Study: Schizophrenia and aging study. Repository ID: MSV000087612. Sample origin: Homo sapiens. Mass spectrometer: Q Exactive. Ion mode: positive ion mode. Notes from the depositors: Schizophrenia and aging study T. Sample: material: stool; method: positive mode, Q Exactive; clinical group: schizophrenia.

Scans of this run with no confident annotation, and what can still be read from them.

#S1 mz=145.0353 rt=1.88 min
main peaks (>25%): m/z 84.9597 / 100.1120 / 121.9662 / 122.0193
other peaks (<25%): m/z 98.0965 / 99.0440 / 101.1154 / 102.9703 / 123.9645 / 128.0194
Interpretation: Small ions: 99.0440 C5H7O2+. No confident formula. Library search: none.

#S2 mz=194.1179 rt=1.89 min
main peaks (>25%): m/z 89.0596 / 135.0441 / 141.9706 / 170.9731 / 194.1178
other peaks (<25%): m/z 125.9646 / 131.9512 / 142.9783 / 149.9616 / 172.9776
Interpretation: Best ion formula, uncertain: C11H16NO2+. This scan alone may not settle the call. Much of the strong signal is not assigned to this ion.

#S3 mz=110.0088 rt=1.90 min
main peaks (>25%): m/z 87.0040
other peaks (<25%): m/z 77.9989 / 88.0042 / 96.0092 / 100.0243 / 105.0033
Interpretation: Reads as magnesium adduct ion (MgC3H4NO2+). Confidence 0.94.

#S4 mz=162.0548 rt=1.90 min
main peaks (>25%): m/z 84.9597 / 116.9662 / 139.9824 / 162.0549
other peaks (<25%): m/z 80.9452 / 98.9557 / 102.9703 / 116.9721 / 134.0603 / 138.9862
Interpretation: Ion formula C9H8NO2+; adduct and structure open. May be an in-source fragment. Much of the strong signal is not assigned to this ion.

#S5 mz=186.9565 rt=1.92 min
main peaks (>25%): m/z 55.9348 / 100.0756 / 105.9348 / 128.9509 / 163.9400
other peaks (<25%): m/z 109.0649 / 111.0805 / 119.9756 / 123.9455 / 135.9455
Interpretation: Reads as inorganic or metal-containing ion. Confidence 0.80.

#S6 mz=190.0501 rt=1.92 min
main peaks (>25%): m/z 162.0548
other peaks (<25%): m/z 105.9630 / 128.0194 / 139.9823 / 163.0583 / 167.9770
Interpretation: [M+H]+ of C10H7NO3; best candidate, uncertain: Kynurenic acid, O=C(O)c1cc(=O)c2ccccc2[nH]1. Confidence 0.53.
Ranked candidates for C10H7NO3 [M+H]+: Kynurenic acid, O=C(O)c1cc(=O)c2ccccc2[nH]1: 53%; 8-hydroxy-2-quinolinecarboxylic acid, O=C(O)c1ccc2cccc(O)c2n1: 5%; none of these: 42%
Annotated peaks: 162.0548 C9H8NO2+ loss of CO

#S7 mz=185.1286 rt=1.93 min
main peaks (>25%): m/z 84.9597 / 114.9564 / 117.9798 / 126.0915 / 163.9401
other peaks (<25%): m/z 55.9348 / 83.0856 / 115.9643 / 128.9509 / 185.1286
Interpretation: Ion formula C9H17N2O2+; adduct and structure open. This scan alone may not settle the call. Much of the strong signal is not assigned to this ion.

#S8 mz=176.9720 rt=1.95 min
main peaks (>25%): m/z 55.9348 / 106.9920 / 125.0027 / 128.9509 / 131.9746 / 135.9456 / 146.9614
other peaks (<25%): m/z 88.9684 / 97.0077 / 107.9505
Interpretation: Reads as inorganic or metal-containing ion. Confidence 0.80.

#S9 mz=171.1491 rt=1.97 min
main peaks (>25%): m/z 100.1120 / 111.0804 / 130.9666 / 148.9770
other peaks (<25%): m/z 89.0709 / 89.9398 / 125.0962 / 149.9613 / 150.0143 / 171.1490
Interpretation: C9H19N2O+; most likely C9H18N2O as [M+H]+. No structure assigned. Much of the strong signal is not assigned to this ion.

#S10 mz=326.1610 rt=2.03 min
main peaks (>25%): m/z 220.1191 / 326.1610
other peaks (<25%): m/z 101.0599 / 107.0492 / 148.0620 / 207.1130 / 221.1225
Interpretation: Best ion formula, uncertain: C17H20N5O2+. Confidence 0.67.
Ranked candidates for C17H19N5O2 [M+H]+: 4-[[[9-(oxan-2-yl)purin-6-yl]amino]methyl]phenol, Oc1ccc(CNc2ncnc3c2ncn3C2CCCCO2)cc1: 36%; 2-[[[9-(oxan-2-yl)purin-6-yl]amino]methyl]phenol, Oc1ccccc1CNc1ncnc2c1ncn2C1CCCCO1: 3%; none of these: 61%
Annotated peaks: 101.0599 C5H9O2+; 107.0492 C7H7O+; 148.0620 C6H6N5+ loss of C11H14O2; 207.1130 C11H15N2O2+ loss of C6H5N3; 220.1191 C10H14N5O+ loss of C7H6O; 326.1610 C17H20N5O2+ precursor

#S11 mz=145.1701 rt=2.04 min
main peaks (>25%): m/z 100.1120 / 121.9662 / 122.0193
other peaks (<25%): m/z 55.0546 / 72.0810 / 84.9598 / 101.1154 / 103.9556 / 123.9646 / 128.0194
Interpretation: C8H21N2+; most likely C8H20N2 as [M+H]+. No structure assigned. Much of the strong signal is not assigned to this ion.

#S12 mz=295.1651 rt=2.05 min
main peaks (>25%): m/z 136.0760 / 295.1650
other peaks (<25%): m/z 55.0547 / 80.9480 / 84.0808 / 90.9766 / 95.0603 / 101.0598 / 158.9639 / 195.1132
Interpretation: C15H23N2O4+; most likely C15H22N2O4 as [M+H]+. No structure assigned. This scan alone may not settle the call. Confidence 0.78.
Ranked candidates: CC(C)C(NC(=O)CCCCn1ccccc1=O)C(=O)O as [M+H]+: 13%; CC(C)C(NC(=O)CCCC[n+]1cccc(O)c1)C(=O)O as [M]+ (in silico): 7%; none of these: 80%
Annotated peaks: 55.0547 C4H7+; 84.0808 C5H10N+; 95.0603 C5H7N2+; 101.0598 C5H9O2+ loss of C10H14N2O2; 136.0760 C8H10NO+ loss of C7H13NO3; 195.1132 C10H15N2O2+ loss of C5H8O2; 295.1650 C15H23N2O4+ precursor

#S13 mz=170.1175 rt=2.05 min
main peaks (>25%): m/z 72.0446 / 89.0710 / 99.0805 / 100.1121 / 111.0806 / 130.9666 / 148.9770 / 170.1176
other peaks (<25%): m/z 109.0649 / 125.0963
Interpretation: Best ion formula, uncertain: C9H16NO2+. Confidence 0.88.
Annotated peaks: 72.0446 C3H6NO+ loss of C6H10O; 99.0805 C6H11O+ loss of C3H5NO; 100.1121 C6H14N+ loss of C3H2O2; 109.0649 C7H9O+ loss of C2H7NO; 111.0806 C7H11O+ loss of C2H5NO; 125.0963 C8H13O+ loss of CH3NO; 170.1176 C9H16NO2+ precursor

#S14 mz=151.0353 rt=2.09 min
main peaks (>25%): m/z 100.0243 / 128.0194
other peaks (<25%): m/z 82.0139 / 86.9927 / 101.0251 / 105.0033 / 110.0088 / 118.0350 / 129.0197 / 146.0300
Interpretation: Reads as magnesium adduct ion (MgC5H7N2O2+). Confidence 0.79.

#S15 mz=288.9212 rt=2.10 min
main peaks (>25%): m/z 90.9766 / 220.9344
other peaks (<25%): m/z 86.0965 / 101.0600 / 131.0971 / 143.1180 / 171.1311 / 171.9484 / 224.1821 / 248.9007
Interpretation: Reads as inorganic or metal-containing ion. This scan alone may not settle the call. Confidence 0.78.

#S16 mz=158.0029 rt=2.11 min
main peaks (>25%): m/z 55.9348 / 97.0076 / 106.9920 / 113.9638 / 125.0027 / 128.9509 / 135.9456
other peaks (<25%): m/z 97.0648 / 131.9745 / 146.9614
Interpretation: Reads as iron adduct ion (FeC5H10O2+). This scan alone may not settle the call. Confidence 0.95.

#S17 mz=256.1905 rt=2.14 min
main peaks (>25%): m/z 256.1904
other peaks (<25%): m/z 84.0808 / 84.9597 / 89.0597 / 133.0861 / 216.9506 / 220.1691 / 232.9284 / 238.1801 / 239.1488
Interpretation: Best ion formula, uncertain: C14H26NO3+. Confidence 0.81.
Annotated peaks: 84.0808 C5H10N+ loss of C9H16O3; 220.1691 C14H22NO+ loss of 2 H2O; 238.1801 C14H24NO2+ loss of H2O; 256.1904 C14H26NO3+ precursor

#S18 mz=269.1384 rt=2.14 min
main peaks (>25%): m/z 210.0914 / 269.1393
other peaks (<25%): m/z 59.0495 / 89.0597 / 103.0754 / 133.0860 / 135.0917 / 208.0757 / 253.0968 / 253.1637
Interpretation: Best ion formula, uncertain: C14H21O5+. Another ion of the same compound would help confirm this.

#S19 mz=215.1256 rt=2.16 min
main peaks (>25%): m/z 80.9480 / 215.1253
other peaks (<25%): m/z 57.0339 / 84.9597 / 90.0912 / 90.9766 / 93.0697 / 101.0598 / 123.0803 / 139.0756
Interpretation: Best ion formula, uncertain: C9H20NaO4+. Another ion of the same compound would help confirm this.

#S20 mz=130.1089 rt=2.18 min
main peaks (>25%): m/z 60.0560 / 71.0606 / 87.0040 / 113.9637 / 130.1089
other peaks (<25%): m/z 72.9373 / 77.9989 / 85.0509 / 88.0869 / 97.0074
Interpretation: C4H12N5+; most likely C4H11N5 as [M+H]+. No structure assigned. Much of the strong signal is not assigned to this ion.

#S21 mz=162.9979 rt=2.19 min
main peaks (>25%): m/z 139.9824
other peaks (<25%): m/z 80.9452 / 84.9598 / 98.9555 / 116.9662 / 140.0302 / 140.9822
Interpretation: Reads as inorganic or metal-containing ion. Confidence 0.80.

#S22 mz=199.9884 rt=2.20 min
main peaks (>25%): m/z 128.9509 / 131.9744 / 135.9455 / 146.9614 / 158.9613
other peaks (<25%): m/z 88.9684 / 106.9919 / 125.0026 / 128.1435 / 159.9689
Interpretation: Reads as inorganic or metal-containing ion. Confidence 0.80.

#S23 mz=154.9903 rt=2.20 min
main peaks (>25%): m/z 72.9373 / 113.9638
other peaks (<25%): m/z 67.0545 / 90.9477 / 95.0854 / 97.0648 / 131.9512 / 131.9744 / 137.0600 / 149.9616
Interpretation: Reads as iron adduct ion (FeC4H7N2O+). Confidence 0.97.

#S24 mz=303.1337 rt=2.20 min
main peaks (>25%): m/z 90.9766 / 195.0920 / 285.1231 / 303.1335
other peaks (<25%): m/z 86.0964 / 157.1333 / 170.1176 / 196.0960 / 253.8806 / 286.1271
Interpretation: Ion formula C16H19N2O4+; adduct and structure open. This scan alone may not settle the call.

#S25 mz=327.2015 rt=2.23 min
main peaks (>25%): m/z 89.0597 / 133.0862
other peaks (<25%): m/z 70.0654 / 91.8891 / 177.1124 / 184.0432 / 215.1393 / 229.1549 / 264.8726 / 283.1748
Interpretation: Small ions: 133.0862 C6H13O3+, 89.0597 C4H9O2+, 70.0654 C4H8N+. Often a marker: 133.0862 (polyethylene glycol unit), 89.0597 (polyethylene glycol unit), 70.0654 (proline immonium); isomers are possible. No confident formula. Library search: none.

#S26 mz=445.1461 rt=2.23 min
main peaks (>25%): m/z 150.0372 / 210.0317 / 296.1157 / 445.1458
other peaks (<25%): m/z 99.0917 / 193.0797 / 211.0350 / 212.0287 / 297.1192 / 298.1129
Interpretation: C22H26ClN4O2S+; most likely C22H25ClN4O2S as [M+H]+. No structure assigned. Likely class: Indoles and derivatives. Confidence 0.84.
Annotated peaks: 99.0917 C5H11N2+; 150.0372 C8H8NS+; 193.0797 C10H13N2S+; 210.0317 C10H9ClNO2+; 296.1157 C14H19ClN3O2+ loss of C8H7NS; 445.1458 C22H26ClN4O2S+ precursor

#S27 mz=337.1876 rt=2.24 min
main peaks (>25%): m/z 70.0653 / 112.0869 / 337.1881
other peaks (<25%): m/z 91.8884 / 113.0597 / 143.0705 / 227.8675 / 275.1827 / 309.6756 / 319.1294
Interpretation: Small ions: 143.0705 C7H11O3+, 113.0597 C6H9O2+, 112.0869 C5H10N3+, 70.0653 C4H8N+. Often a marker: 70.0653 (proline immonium); isomers are possible. No confident formula. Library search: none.

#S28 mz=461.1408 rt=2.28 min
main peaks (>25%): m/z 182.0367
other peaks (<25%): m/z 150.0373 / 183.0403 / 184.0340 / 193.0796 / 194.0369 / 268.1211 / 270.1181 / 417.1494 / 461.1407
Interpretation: C22H26ClN4O3S+; most likely C22H25ClN4O3S as [M+H]+. No structure assigned. This scan alone may not settle the call. Confidence 0.73.
Annotated peaks: 150.0373 C8H8NS+; 182.0367 C9H9ClNO+; 184.0340 C12H8S+•; 193.0796 C10H13N2S+; 194.0369 C10H9ClNO+; 268.1211 C13H19ClN3O+ loss of C9H7NO2S; 461.1407 C22H26ClN4O3S+ precursor

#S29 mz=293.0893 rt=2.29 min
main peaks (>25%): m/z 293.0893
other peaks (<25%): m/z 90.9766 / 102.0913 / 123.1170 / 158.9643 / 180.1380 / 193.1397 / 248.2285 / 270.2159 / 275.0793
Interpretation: Best ion formula, uncertain: C15H14N2NaO3+. Another ion of the same compound would help confirm this.

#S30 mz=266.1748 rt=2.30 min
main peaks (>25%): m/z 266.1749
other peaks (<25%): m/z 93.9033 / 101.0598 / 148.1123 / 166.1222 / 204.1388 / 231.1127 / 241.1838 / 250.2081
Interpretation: Best ion formula, uncertain: C15H24NO3+. Confidence 0.85.
Annotated peaks: 101.0598 C5H9O2+ loss of C10H15NO; 148.1123 C10H14N+ loss of C5H10O3; 166.1222 C10H16NO+ loss of C5H8O2; 204.1388 C13H18NO+ loss of C2H6O2; 266.1749 C15H24NO3+ precursor
